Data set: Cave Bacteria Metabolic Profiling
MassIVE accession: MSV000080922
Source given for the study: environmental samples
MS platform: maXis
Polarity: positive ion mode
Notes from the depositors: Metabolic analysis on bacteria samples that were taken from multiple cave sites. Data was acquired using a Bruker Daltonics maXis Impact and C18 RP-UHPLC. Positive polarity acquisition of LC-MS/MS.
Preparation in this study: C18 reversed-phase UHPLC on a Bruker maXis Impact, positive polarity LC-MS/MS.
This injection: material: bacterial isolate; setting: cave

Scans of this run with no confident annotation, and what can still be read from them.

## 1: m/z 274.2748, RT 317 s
dominant	274.2747 [precursor]
major	256.2640 [C16H34NO+]
minor	84.0818 [C5H10N+]; 88.0740 [C4H10NO+]; 97.9930; 99.9885; 102.0929 [C5H12NO+]; 103.9871; 106.0882 [C4H12NO2+]; 114.9822; 116.9823; 134.0162; 140.0566; 152.0928; 210.2348; 210.9473; 211.1638; 257.2707
-> Best ion formula, uncertain: C16H36NO2+. Confidence 0.85.
Possible structures (probability): 0.24 Palmitic acid, CCCCCCCCCCCCCCCC(=O)O as [M+NH4]+; 0.05 Lauryldiethanolamine, CCCCCCCCCCCCN(CCO)CCO as [M+H]+; 0.71 none of these

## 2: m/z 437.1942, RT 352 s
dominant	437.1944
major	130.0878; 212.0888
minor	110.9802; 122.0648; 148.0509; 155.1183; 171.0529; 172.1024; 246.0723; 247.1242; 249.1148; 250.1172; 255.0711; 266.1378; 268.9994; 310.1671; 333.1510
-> Best ion formula, uncertain: C24H30NaO6+. Another ion of the same compound would help confirm this.

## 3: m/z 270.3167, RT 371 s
dominant	158.1918 [C10H24N+]; 270.3166 [precursor]
minor	156.1756 [C10H22N+]; 159.1966; 186.2199 [C12H28N+]
trace	87.0442; 98.9875; 101.0632; 102.1249; 137.0573; 140.1275; 149.1317; 151.0824; 157.1789; 196.9044; 210.1027; 211.1066; 225.0840
-> Best ion formula, uncertain: C18H40N+. Class: Organonitrogen compounds. Confidence 0.64.

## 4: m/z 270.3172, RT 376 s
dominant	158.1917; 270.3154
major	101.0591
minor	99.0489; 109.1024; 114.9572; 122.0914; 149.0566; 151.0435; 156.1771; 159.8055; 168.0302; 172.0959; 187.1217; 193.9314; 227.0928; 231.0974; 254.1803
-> Best ion formula, uncertain: C18H40N+. A better scan would help confirm this.

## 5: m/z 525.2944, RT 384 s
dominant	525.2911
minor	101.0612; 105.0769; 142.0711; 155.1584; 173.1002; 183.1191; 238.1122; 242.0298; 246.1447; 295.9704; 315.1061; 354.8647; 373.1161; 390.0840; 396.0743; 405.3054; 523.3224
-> Best ion formula, uncertain: C26H47NaO7P+. Another ion of the same compound would help confirm this.

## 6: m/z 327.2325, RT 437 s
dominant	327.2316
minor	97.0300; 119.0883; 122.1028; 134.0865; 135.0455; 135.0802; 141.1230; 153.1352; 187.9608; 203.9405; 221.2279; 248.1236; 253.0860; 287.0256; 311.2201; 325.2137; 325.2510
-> Best ion formula, uncertain: C20H32NaO2+. Another ion of the same compound would help confirm this.

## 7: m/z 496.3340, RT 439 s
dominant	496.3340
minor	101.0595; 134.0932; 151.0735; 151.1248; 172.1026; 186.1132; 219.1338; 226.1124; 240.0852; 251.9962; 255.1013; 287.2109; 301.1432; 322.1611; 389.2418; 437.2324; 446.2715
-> Best ion formula, uncertain: C24H51NO7P+. A better scan would help confirm this.

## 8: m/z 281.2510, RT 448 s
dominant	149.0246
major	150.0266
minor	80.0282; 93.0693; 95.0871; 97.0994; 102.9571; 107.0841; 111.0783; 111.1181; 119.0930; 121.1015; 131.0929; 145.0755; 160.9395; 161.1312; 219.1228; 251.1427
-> Best ion formula, uncertain: C18H33O2+. A better scan would help confirm this. Much of the strong signal is not assigned to this ion.

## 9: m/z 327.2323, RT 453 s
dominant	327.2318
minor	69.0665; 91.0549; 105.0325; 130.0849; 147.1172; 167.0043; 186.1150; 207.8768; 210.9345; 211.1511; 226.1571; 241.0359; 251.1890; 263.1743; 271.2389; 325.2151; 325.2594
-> Best ion formula, uncertain: C20H32NaO2+. Another ion of the same compound would help confirm this.

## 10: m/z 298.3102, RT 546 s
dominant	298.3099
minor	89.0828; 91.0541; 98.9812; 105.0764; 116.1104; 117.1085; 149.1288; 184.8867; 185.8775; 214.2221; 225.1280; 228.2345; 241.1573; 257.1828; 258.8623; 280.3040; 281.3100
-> Best ion formula, uncertain: C19H40NO+.

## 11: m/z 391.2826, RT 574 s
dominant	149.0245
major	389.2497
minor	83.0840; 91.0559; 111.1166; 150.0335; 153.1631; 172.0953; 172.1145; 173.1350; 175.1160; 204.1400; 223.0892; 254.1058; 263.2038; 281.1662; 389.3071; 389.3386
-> Best ion formula, uncertain: C24H39O4+.

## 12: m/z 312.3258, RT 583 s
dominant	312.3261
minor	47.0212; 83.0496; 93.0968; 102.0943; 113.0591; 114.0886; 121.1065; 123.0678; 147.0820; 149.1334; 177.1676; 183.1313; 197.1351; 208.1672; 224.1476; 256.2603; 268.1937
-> Best ion formula, uncertain: C20H42NO+. A better scan would help confirm this.

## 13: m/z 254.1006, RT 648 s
dominant	87.0440 [C4H7O2+]; 172.0988 [C8H14NO3+]
major	101.0599 [C5H9O2+]; 173.0999
minor	86.9883; 88.0483; 112.0771 [C6H10NO+]; 115.9648; 126.0964; 127.9762; 152.1197; 157.9806; 158.1081; 183.1182; 186.1103; 204.1830; 212.0717; 214.0437
-> Likely formula C10H17NO5 ([M+Na]+, ion C10H17NNaO5+). A better scan would help confirm this. Confidence 0.75.
Possible structures for C10H17NO5 [M+Na]+ (probability): 0.37 2-[acetyl(2-acetyloxyethyl)amino]ethyl acetate, CC(=O)OCCN(CCOC(C)=O)C(C)=O; 0.63 none of these

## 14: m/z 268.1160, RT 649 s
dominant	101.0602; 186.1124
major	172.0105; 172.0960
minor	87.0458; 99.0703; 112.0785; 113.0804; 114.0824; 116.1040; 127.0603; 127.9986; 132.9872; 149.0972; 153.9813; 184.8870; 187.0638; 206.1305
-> Low-mass fragments fit 113.0804 C4H9N4+, 87.0458 C4H7O2+. Tentative formulas, best first: C13H18NO5+ (score 0.17, explains 54%).

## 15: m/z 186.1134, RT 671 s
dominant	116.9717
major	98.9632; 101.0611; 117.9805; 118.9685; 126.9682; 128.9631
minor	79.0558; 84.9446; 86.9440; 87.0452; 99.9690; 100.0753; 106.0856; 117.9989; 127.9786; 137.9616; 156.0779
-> Reads as inorganic or metal-containing ion. A better scan would help confirm this. Confidence 0.76.

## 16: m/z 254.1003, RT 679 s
dominant	87.0453 [C4H7O2+]; 172.0973 [C8H14NO3+]
major	88.0467; 116.9707; 173.1016
minor	55.9070; 86.0618 [C4H8NO+]; 88.0780; 101.0604 [C5H9O2+]; 109.1038; 112.0785; 118.9635; 123.1163; 126.0907; 139.1146; 185.9857; 186.1117; 252.1420
-> Likely formula C10H17NO5 ([M+Na]+, ion C10H17NNaO5+). A better scan would help confirm this. Confidence 0.74.
Possible structures for C10H17NO5 [M+Na]+ (probability): 0.37 2-[acetyl(2-acetyloxyethyl)amino]ethyl acetate, CC(=O)OCCN(CCOC(C)=O)C(C)=O; 0.63 none of these

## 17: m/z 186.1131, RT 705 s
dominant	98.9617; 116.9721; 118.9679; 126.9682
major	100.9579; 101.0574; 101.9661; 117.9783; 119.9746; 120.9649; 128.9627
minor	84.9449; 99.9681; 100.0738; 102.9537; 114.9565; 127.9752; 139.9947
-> Best ion formula, uncertain: C9H16NO3+. This spectrum alone may not be enough to confirm it. Much of the strong signal is not assigned to this ion.

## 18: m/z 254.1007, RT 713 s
dominant	87.0452 [C4H7O2+]; 172.0974 [C8H14NO3+]
major	86.0603 [C4H8NO+]; 116.9708; 186.1117; 196.1150
minor	55.9026; 99.9724; 100.0738; 101.0595 [C5H9O2+]; 101.8755; 112.0778; 126.9706; 152.9960; 153.9391; 158.0854; 187.1097; 195.9981
-> Likely formula C10H17NO5 ([M+Na]+, ion C10H17NNaO5+). Class: Carboxylic acids and derivatives. A better scan would help confirm this. Confidence 0.74.
Possible structures for C10H17NO5 [M+Na]+ (probability): 0.37 2-[acetyl(2-acetyloxyethyl)amino]ethyl acetate, CC(=O)OCCN(CCOC(C)=O)C(C)=O; 0.63 none of these

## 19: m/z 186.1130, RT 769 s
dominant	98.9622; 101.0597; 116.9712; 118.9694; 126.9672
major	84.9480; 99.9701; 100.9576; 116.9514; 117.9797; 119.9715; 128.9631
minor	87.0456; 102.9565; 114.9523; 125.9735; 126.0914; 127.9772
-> Best ion formula, uncertain: C9H16NO3+. This spectrum alone may not be enough to confirm it. Much of the strong signal is not assigned to this ion.

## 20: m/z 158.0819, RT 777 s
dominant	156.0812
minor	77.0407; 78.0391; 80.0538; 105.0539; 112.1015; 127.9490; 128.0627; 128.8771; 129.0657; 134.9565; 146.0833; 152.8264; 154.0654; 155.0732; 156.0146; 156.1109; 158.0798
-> Best ion formula, uncertain: C7H12NO3+. A better scan would help confirm this. Much of the strong signal is not assigned to this ion.

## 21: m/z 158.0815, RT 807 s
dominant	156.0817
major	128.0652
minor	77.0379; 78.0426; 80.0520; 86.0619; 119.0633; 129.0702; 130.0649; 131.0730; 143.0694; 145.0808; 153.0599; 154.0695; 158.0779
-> Best ion formula, uncertain: C7H12NO3+. A better scan would help confirm this. Much of the strong signal is not assigned to this ion.

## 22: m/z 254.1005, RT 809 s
dominant	87.0450 [C4H7O2+]; 172.0978 [C8H14NO3+]
major	101.0597 [C5H9O2+]; 112.0784
minor	64.9880 [HO4+]; 79.0556 [C6H7+]; 86.0606 [C4H8NO+]; 88.0500; 116.9722; 117.9814; 126.0918 [C7H12NO+]; 156.1345; 173.1003; 180.0776; 182.1160; 185.0787 [C7H14NaO4+]; 185.0976; 186.1095
-> Likely formula C10H17NO5 ([M+Na]+, ion C10H17NNaO5+). Class: Carboxylic acids and derivatives. A better scan would help confirm this. Confidence 0.73.
Possible structures for C10H17NO5 [M+Na]+ (probability): 0.37 2-[acetyl(2-acetyloxyethyl)amino]ethyl acetate, CC(=O)OCCN(CCOC(C)=O)C(C)=O; 0.63 none of these

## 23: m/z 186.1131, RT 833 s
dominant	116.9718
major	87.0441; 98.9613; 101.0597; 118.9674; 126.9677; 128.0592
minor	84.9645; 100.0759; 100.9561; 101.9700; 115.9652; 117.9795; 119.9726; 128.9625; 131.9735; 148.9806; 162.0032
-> Best ion formula, uncertain: C9H16NO3+. A better scan would help confirm this. Much of the strong signal is not assigned to this ion.

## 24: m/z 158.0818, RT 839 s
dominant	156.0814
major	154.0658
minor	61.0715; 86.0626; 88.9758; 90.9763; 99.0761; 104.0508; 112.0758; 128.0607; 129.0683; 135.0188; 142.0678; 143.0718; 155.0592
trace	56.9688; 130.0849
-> Best ion formula, uncertain: C7H12NO3+. A better scan would help confirm this. Much of the strong signal is not assigned to this ion.
